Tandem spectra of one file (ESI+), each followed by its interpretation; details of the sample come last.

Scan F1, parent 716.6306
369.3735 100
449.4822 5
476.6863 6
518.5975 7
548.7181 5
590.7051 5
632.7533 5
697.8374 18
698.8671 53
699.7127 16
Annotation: Tentative composition C49H82NO2+. This scan alone may not settle the call. Elutes at 4382 s.

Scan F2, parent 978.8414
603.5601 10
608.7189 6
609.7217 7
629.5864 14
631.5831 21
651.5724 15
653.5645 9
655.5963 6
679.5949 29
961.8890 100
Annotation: Tentative composition C63H112NO6+. Much of the strong signal is not assigned to this ion. Elutes at 4325 s.

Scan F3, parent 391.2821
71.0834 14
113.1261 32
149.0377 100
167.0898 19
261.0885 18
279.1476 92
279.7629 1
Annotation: Tentative composition C24H39O4+. Much of the strong signal is not assigned to this ion. Elutes at 4350 s.

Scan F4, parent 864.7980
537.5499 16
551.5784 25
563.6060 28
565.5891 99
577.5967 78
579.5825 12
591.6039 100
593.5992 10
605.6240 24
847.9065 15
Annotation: Composition C54H106NO6+; not identified further. This scan alone may not settle the call. Elutes at 4344 s.

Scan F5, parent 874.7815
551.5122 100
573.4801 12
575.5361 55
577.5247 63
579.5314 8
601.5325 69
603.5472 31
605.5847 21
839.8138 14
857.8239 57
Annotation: Peaks explained: 605.5847 C40H77O3+, 575.5361 C38H71O3+. Composition C55H104NO6+; not identified further. Elutes at 4312 s.

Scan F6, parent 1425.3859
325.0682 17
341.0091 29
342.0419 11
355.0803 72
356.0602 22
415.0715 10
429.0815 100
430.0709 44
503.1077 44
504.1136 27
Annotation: Likely siloxane background ion. This scan alone may not settle the call. Elutes at 4303 s.

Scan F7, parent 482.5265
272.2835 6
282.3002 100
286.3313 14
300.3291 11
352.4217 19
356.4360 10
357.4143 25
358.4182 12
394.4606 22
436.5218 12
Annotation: Composition C32H68NO+; not identified further. This scan alone may not settle the call. Much of the strong signal is not assigned to this ion. Elutes at 4300 s.

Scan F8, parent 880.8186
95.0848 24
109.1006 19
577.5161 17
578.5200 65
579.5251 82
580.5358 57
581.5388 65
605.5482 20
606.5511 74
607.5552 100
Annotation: By mass alone: 109.1006 C8H13+, 95.0848 C7H11+. No formula scored well. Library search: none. Elutes at 4366 s.

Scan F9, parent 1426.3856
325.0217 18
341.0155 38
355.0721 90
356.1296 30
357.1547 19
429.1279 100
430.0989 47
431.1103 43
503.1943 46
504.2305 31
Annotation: Likely siloxane background ion. This scan alone may not settle the call. Elutes at 4302 s.

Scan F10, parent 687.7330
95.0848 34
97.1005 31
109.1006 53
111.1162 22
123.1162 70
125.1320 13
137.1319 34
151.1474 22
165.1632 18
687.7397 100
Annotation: By mass alone: 137.1319 C10H17+, 123.1162 C9H15+, 109.1006 C8H13+, 97.1005 C7H13+, 95.0848 C7H11+. Formula candidates: C48H95O+ (97% of fragment height). Top candidate: [M+H]+ of C48H94O. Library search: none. Elutes at 4361 s.

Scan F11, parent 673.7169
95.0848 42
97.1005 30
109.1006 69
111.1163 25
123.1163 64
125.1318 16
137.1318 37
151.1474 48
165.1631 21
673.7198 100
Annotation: By mass alone: 151.1474 C11H19+, 137.1318 C10H17+, 123.1163 C9H15+, 109.1006 C8H13+, 95.0848 C7H11+. Formula candidates: C47H93O+ (97% of fragment height). Top candidate: [M+H]+ of C47H92O. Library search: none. Elutes at 4337 s.

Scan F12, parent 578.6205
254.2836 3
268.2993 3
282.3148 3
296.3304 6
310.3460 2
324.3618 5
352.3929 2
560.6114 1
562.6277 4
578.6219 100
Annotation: Losses from the precursor: H2O to 560.6114. Assigned ions: 324.3618 C22H46N+, 296.3304 C20H42N+. Tentative composition C39H80NO+. Elutes at 4355 s.

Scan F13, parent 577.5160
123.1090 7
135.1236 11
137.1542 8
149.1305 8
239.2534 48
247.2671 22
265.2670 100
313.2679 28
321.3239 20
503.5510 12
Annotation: Tentative composition C37H69O4+. Elutes at 4330 s.

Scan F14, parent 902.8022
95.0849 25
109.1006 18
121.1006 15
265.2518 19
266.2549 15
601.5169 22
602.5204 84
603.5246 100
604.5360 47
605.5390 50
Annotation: By mass alone: 121.1006 C9H13+, 109.1006 C8H13+, 95.0849 C7H11+. No formula scored well. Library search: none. Elutes at 4293 s.

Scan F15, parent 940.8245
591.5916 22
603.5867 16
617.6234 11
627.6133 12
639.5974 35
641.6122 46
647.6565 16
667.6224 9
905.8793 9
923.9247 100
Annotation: Composition C60H110NO6+; not identified further. This scan alone may not settle the call. Elutes at 4333 s.

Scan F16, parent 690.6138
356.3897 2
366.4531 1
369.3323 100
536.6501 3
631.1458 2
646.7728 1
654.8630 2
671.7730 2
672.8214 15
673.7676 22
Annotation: Tentative composition C47H80NO2+. This scan alone may not settle the call. Much of the strong signal is not assigned to this ion. Elutes at 4367 s.

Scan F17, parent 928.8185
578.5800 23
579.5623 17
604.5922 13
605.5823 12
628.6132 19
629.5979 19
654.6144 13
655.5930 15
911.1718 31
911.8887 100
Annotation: Tentative composition C59H108NO6+. What was isolated is the M+2 isotope of that ion. Elutes at 4315 s.

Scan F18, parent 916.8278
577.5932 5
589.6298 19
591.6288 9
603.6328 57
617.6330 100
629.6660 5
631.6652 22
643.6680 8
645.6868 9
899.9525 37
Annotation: Tentative composition C58H110NO6+. Elutes at 4350 s.

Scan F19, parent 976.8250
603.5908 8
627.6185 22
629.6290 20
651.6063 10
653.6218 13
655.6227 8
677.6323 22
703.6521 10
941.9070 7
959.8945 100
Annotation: Assigned ions: 653.6218 C45H81O2+, 651.6063 C45H79O2+. Tentative composition C63H110NO6+. Much of the strong signal is not assigned to this ion. Elutes at 4295 s.

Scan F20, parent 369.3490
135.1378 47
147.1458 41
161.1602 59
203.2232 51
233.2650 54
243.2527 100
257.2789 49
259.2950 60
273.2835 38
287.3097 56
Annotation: Composition C27H45+; not identified further. This scan alone may not settle the call. Much of the strong signal is not assigned to this ion. Elutes at 4349 s.

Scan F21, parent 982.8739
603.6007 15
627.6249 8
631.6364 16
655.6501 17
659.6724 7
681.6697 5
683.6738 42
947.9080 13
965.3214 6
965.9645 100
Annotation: Composition C63H116NO6+; not identified further. This scan alone may not settle the call. Much of the strong signal is not assigned to this ion. Elutes at 4381 s.

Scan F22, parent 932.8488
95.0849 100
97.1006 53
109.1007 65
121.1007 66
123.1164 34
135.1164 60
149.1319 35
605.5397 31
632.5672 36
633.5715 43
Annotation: Tentative composition C59H112NO6+. Elutes at 4367 s.

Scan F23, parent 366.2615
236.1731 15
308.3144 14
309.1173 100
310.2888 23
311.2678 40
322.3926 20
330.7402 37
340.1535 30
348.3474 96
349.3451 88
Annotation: Tentative composition C21H36NO4+. Elutes at 4379 s.

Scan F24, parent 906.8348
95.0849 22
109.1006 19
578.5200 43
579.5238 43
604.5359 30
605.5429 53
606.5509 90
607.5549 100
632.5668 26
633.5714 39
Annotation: By mass alone: 109.1006 C8H13+, 95.0849 C7H11+. No formula scored well. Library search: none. Elutes at 4365 s.

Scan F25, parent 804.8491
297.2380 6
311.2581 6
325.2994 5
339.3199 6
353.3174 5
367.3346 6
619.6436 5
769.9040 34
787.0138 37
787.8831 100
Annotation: Tentative composition C54H110NO2+. This scan alone may not settle the call. Much of the strong signal is not assigned to this ion. Elutes at 4351 s.

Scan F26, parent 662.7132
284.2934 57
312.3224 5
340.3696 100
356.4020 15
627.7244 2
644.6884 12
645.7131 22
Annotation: Formula candidates: C45H92NO+ (67% of fragment height). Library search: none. Elutes at 4299 s.

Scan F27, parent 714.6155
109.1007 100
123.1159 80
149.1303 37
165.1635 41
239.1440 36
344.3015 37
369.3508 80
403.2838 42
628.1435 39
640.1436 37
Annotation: Main product ions: 369.3508 C27H45+, 123.1159 C9H15+, 109.1007 C8H13+. Tentative composition C49H80NO2+. Elutes at 4348 s.

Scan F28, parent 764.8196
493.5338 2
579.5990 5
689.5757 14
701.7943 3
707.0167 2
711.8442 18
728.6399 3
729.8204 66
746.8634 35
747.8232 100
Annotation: Tentative composition C51H106NO2+. This scan alone may not settle the call. Elutes at 4298 s.

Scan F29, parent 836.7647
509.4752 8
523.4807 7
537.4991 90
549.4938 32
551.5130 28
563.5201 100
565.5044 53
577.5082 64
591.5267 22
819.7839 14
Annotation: Composition C52H102NO6+; not identified further. Elutes at 4301 s.

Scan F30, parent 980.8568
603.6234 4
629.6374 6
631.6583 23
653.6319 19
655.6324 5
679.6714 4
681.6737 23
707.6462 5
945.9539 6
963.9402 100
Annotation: Tentative composition C63H114NO6+. This scan alone may not settle the call. Much of the strong signal is not assigned to this ion. Elutes at 4354 s.

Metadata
Organism: Homo sapiens
Mass spectrometer: LTQ Orbitrap Velos
Sample: treatment: mock infection; time: 12 h; material: primary human microvascular endothelial cells; method: lipidomics, positive mode, HSS T3 column, LTQ Orbitrap Velos; extract: MPLEx chloroform phase (lipids)
Project: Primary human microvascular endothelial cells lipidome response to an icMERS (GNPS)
